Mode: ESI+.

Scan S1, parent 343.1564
105.035 [81.59][C7H5O+] 106.038 [4.54] 149.064 [3.67] 153.053 [8.72] 154.064 [3.55] 154.162 [4.57] 163.077 [100.00][C10H11O2+] 164.081 [5.68] 185.082 [12.55][C9H13O4+]
Result: [M+H]+ of C20H22O5; best candidate, uncertain: Di(propylene glycol) dibenzoate, CC(COCC(C)OC(=O)c1ccccc1)OC(=O)c1ccccc1. (p = 0.59). Observed at 144 s.
Chance of each structure for C20H22O5 [M+H]+: Di(propylene glycol) dibenzoate, CC(COCC(C)OC(=O)c1ccccc1)OC(=O)c1ccccc1: 0.59; 2-(2-benzoyloxypropoxy)propyl benzoate, CC(COC(=O)c1ccccc1)OCC(C)OC(=O)c1ccccc1: 0.11; 3-(3-benzoyloxypropoxy)propyl benzoate, O=C(OCCCOCCCOC(=O)c1ccccc1)c1ccccc1: 0.10; 2-(1-benzoyloxypropan-2-yloxy)propyl benzoate, CC(COC(=O)c1ccccc1)OC(C)COC(=O)c1ccccc1: 0.09; none of these: 0.11

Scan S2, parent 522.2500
116.072 [15.94][C5H10NO2+] 120.082 [13.34][C8H10N+] 198.094 [14.50][C13H12NO+] 210.096 [13.13][C14H12NO+] 213.127 [75.68] 214.110 [16.81][C10H16NO4+] 228.107 [22.22] 232.121 [21.29][C10H18NO5+] 246.118 [28.34] 264.127 [80.18] 277.133 [17.18] 282.139 [27.12] 283.157 [18.54][C15H23O5+] 295.145 [30.96][C18H19N2O2+] 297.163 [19.56] 325.156 [20.06][C19H21N2O3+] 337.110 [28.56] 343.168 [100.00] 344.172 [17.82] 361.181 [14.36] 371.164 [18.32][C20H23N2O5+] 389.176 [21.57][C20H25N2O6+] 438.209 [30.08][C24H28N3O5+ (CH8O4 lost)] 439.208 [15.15][C21H31N2O8+ (C4H5NO lost)] 468.220 [24.74][C25H30N3O6+ (3 H2O lost)] 477.148 [15.44] 486.230 [76.12][C25H32N3O7+ (2 H2O lost)] 487.231 [28.27]
Result: C25H36N3O9+; most likely C25H35N3O9 as [M+H]+. No structure assigned. (p = 0.89). Observed at 168 s.
Chance of each structure for C25H35N3O9 [M+H]+: O=C(CNC(Cc1ccccc1)C(=O)N1CCCC1C(=O)N1CCCC1C(=O)O)C(O)C(O)C(O)CO (in silico): 0.14; O=C(O)C1CCCN1C(=O)C1CCCN1C(=O)C(Cc1ccccc1)NCC1(O)OC(CO)C(O)C1O (in silico): 0.04; none of these: 0.82

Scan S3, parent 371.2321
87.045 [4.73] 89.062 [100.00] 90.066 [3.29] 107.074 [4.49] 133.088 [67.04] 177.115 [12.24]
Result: Ion formula probably C16H35O9+. Another ion of the same compound would help confirm this. Some main peaks are unassigned, so the spectrum may be mixed. Observed at 170 s.

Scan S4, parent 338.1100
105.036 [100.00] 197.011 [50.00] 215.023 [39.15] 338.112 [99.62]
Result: [M+Na]+ of C18H18O5; best candidate, uncertain: Diethylene glycol dibenzoate, O=C(OCCOCCOC(=O)c1ccccc1)c1ccccc1. The selected precursor is its M+1 isotope peak. (p = 0.68). Observed at 122 s.

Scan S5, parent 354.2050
108.082 [10.08][C7H10N+] 110.066 [3.05] 136.077 [21.44][C8H10NO+] 137.081 [3.13] 153.103 [5.44][C8H13N2O+] 178.125 [33.76][C11H16NO+] 179.128 [3.56] 193.173 [5.50][C12H21N2+] 198.078 [5.58][C9H12NO4+] 206.119 [4.60][C12H16NO2+] 221.167 [100.00][C13H21N2O+] 222.170 [10.41] 249.162 [5.46][C14H21N2O2+] 311.163 [7.55][C15H23N2O5+ (C2H5N lost)] 354.205 [9.19][C17H28N3O5+ (precursor)]
Result: Ion formula probably C17H28N3O5+. (p = 0.73). Observed at 147 s.

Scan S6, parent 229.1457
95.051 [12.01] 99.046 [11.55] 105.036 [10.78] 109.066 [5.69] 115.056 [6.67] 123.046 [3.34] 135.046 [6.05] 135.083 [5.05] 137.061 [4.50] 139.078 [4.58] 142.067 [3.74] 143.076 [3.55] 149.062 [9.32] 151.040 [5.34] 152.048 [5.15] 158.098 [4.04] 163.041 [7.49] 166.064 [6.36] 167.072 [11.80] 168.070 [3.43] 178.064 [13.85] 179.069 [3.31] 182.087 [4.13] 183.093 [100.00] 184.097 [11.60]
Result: Ion formula probably C12H21O4+. Another ion of the same compound would help confirm this. Some main peaks are unassigned, so the spectrum may be mixed. Observed at 150 s.

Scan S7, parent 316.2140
81.072 [8.52][C6H9+] 84.083 [6.28][C5H10N+] 102.093 [87.06][C5H12NO+] 103.096 [5.04] 105.035 [39.21][C7H5O+] 106.038 [3.02] 115.041 [10.31][C5H7O3+] 123.119 [31.37][C9H15+] 128.109 [9.50][C7H14NO+] 149.062 [100.00][C9H9O2+] 150.065 [10.66] 316.214 [17.81][C16H30NO5+ (precursor)]
Result: C16H30NO5+; most likely C16H29NO5 as [M+H]+. No structure assigned. (p = 0.89). Observed at 142 s.
Chance of each structure for C16H29NO5 [M+H]+: COC(=O)CCC(=O)OCCN1C(C)(C)CC(O)CC1(C)C: 0.21; COC(=O)CCC(=O)OC1CC(C)(C)N(CCO)C(C)(C)C1 (in silico): 0.06; none of these: 0.73

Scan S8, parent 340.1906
70.068 [28.59] 84.048 [22.06] 85.031 [6.23][C4H5O2+] 86.099 [11.92][C5H12N+] 105.036 [34.99][C7H5O+] 105.071 [3.15] 116.074 [3.52] 126.058 [4.18] 132.105 [5.12][C6H14NO2+] 133.068 [5.21] 163.078 [32.01][C10H11O2+] 181.052 [21.42][C9H9O4+] 181.100 [100.00][C9H13N2O2+] 182.101 [8.34] 209.095 [30.32][C10H13N2O3+] 229.158 [12.57][C11H21N2O3+] 338.113 [5.27]
Result: C16H26N3O5+; most likely C16H25N3O5 as [M+H]+. No structure assigned. (p = 0.85). Observed at 172 s.
Chance of each structure for C16H25N3O5 [M+H]+: CC(C)CC(NC(=O)C1CCCN1C(=O)C1CCC(=O)N1)C(=O)O (in silico): 0.06; CCC(C)C(NC(=O)C1CCCN1C(=O)C1CCC(=O)N1)C(=O)O (in silico): 0.05; none of these: 0.89

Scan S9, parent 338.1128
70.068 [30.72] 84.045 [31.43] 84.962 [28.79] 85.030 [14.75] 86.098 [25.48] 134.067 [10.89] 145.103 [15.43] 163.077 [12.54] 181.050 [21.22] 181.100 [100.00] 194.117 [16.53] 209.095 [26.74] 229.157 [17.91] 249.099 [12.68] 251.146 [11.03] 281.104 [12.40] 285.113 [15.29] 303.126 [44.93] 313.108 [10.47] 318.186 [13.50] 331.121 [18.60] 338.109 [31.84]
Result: Low-mass fragments fit 86.098 C5H12N+, 85.030 C4H5O2+. Possible markers: 86.098 (leucine or isoleucine immonium). Observed at 176 s.

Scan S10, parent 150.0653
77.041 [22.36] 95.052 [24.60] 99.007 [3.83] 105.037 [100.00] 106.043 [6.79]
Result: Ion formula probably C7H8N3O+. A better scan would help confirm this. Some main peaks are unassigned, so the spectrum may be mixed. Observed at 167 s.

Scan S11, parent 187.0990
77.040 [3.51] 79.057 [33.40] 81.072 [37.23][C6H9+] 93.073 [11.33][C7H9+ (C2H6O4 lost)] 95.050 [6.16][C6H7O+ (C3H8O3 lost)] 95.088 [100.00] 96.089 [4.32] 105.051 [5.89] 105.072 [19.92][C8H9+ (CH6O4 lost)] 123.082 [84.67][C8H11O+ (CH2O2 + H2O lost)] 124.087 [6.29] 151.077 [4.99][C9H11O2+ (2 H2O lost)]
Result: C9H15O4+; most likely C9H14O4 as [M+H]+. No structure assigned. A better scan would help confirm this. (p = 0.86). Observed at 159 s.

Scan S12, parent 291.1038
86.992 [6.00][C3H3OS+] 100.024 [29.96][C4H6NS+] 102.095 [4.20] 105.003 [14.78] 123.045 [3.76] 139.040 [3.74] 141.104 [5.41][C7H13N2O+] 145.050 [4.08][C6H9O4+] 146.029 [100.00][C5H8NO2S+] 147.033 [6.29] 148.026 [4.15][C4H6NO5+] 202.110 [12.14][C9H16NO4+ (C2H3NOS lost)]
Result: C11H19N2O5S+; most likely C11H18N2O5S as [M+H]+. No structure assigned. Class: Carboxylic acids and derivatives. (p = 0.82). Observed at 160 s.
Chance of each structure for C11H18N2O5S [M+H]+: CC(C)C(NC(=O)C1(C)NC(C(=O)O)CS1)C(=O)O (in silico): 0.17; CC(C)C(NC(=O)C1CSCC(C(=O)O)N1)C(=O)O (in silico): 0.03; none of these: 0.80

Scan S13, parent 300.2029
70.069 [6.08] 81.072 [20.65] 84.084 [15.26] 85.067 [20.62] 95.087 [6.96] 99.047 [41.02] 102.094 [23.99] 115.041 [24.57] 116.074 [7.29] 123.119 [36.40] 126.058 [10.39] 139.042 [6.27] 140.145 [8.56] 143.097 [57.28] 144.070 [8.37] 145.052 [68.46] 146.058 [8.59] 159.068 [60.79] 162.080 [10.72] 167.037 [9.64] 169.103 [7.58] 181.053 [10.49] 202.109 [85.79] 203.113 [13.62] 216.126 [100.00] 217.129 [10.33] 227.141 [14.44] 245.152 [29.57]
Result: Low-mass fragments fit 140.145 C9H18N+, 126.058 C6H8NO2+, 123.119 C9H15+, 99.047 C5H7O2+, 95.087 C7H11+. Observed at 173 s.

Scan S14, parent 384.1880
81.072 [11.16][C6H9+] 131.088 [14.86][C10H11+] 133.104 [11.44] 143.088 [25.93] 145.104 [20.78] 147.119 [8.79][C11H15+] 155.087 [9.50][C12H11+] 157.103 [39.60][C12H13+] 159.119 [14.59][C12H15+] 171.118 [17.07][C13H15+] 185.135 [14.17][C14H17+] 195.119 [17.69][C15H15+] 197.135 [27.25] 199.150 [100.00][C15H19+] 200.154 [12.65] 209.133 [13.26][C16H17+] 211.151 [11.63] 213.168 [51.51] 225.166 [23.63] 251.181 [61.04] 252.186 [10.28] 268.209 [51.51][C16H30NS+] 269.193 [48.05][C16H29OS+] 270.195 [9.39] 286.219 [90.04][C19H28NO+ (H2O4S lost)] 287.222 [16.47] 304.232 [30.37][C19H30NO2+ (SO3 lost)] 384.188 [78.42][C19H30NO5S+ (precursor)]
Result: C19H30NO5S+; most likely C19H29NO5S as [M+H]+. No structure assigned. (p = 0.87). Observed at 161 s.

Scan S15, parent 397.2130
70.068 [66.36] 71.072 [4.21] 84.046 [5.12][C4H6NO+] 113.074 [6.39] 114.094 [3.05] 127.088 [13.29][C6H11N2O+] 141.068 [17.41][C6H9N2O2+] 155.086 [8.67][C12H11+] 169.063 [20.20][C7H9N2O3+] 173.100 [3.47] 183.080 [12.29] 183.152 [57.37][C10H19N2O+] 184.155 [4.83] 229.158 [100.00][C11H21N2O3+] 230.161 [10.45] 233.120 [4.06][C14H17O3+] 238.125 [8.72][C16H16NO+] 266.118 [30.81] 267.116 [4.67][C16H15N2O2+] 286.178 [3.05] 351.208 [20.61][C17H27N4O4+ (CH2O2 lost)] 352.207 [4.26] 394.219 [18.13] 395.219 [9.86]
Result: C18H29N4O6+; most likely C18H28N4O6 as [M+H]+. No structure assigned. (p = 0.72). Observed at 171 s.

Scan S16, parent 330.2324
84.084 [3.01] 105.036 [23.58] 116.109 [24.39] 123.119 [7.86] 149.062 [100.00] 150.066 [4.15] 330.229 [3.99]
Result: Tentative formulas, best first: C16H33N3O2P+, score 0.46; C17H32NO5+, score 0.13. Low-mass fragments fit 123.119 C9H15+. Observed at 174 s.

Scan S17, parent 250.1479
98.979 [5.15] 107.053 [8.42] 117.072 [6.74][C9H9+] 121.066 [16.71][C8H9O+] 128.064 [4.02] 131.052 [10.30][C9H7O+] 136.078 [4.28][C8H10NO+] 145.068 [28.78][C10H9O+] 145.104 [4.24][C11H13+] 146.064 [26.66] 147.070 [7.35] 148.078 [100.00][C9H10NO+] 149.064 [6.38] 149.080 [5.76] 155.064 [7.35] 159.080 [6.54][C11H11O+ (C3H9NO2 lost)] 162.094 [12.60][C10H12NO+ (C4H8O2 lost)] 175.115 [4.53] 177.059 [5.83] 187.112 [13.40][C13H15O+ (CH5NO2 lost)] 189.011 [3.59] 194.085 [3.69] 201.007 [4.47] 204.142 [14.12][C13H18NO+ (CH2O2 lost)] 205.147 [5.31] 219.021 [3.50] 237.029 [4.53] 250.147 [7.09][C14H20NO3+ (precursor)]
Result: Ion formula probably C14H20NO3+. A better scan would help confirm this. (p = 0.86). Observed at 176 s.

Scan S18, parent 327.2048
70.068 [3.17] 87.047 [3.79] 89.062 [100.00][C4H9O2+ (piece *CCOCCO)] 107.072 [5.47][C4H11O3+ (piece *OCCOCCO)] 110.074 [15.04] 116.074 [11.52] 133.088 [61.62][C6H13O3+ (piece *CCOCCOCCO)] 136.077 [8.04] 138.073 [3.66] 155.094 [9.78] 165.066 [3.31] 177.114 [9.22][C8H17O4+ (piece *CCOCCOCCOCCO)] 195.120 [3.38] 215.144 [5.50] 229.159 [6.30] 249.103 [3.55] 266.127 [5.40] 279.091 [3.41] 307.154 [5.71] 325.170 [9.05]
Result: [M+H]+ of C14H30O8, probably heptaethylene glycol, OCCOCCOCCOCCOCCOCCOCCO. A better scan would help confirm this. (p = 0.89). Observed at 157 s.
Chance of each structure for C14H30O8 [M+H]+: heptaethylene glycol, OCCOCCOCCOCCOCCOCCOCCO: 0.89; none of these: 0.11

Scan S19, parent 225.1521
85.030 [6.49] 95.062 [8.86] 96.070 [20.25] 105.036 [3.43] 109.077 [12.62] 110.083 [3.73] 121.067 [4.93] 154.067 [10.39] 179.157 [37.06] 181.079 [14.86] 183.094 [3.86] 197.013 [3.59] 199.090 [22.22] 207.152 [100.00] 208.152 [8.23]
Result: Low-mass fragments fit 85.030 C4H5O2+. Observed at 165 s.

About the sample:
Species: Homo sapiens
Mass spectrometer: maXis
Preparation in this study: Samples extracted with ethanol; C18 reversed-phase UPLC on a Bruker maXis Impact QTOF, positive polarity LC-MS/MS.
Clinical group: healthy late preterm infant
Material: feces
Method: C18 RP-UPLC maXis Impact positive mode
